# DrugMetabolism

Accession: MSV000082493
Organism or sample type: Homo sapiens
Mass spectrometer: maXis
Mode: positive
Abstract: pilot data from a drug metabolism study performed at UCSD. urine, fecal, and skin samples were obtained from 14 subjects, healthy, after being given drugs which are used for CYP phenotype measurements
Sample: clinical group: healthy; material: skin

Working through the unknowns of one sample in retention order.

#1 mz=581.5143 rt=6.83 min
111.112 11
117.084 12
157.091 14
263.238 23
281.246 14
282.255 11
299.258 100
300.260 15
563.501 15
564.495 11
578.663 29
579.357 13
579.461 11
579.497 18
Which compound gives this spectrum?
Best ion formula, uncertain: C36H69O5+.
Assigned peaks: 263.238 C18H31O+; 281.246 C18H33O2+; 299.258 C18H35O3+; 563.501 C36H67O4+ (H2O lost)

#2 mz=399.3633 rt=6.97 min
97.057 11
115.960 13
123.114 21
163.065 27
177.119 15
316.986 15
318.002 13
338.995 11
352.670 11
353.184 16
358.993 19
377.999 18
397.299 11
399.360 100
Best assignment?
Best ion formula, uncertain: C28H47O+. This scan alone may not settle the call.

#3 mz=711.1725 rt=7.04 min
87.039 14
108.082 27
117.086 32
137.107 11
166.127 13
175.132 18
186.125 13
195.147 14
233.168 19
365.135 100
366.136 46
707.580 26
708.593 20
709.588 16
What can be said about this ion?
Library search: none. Formula: undetermined. By mass alone: 137.107 C8H13N2+, 108.082 C7H10N+.
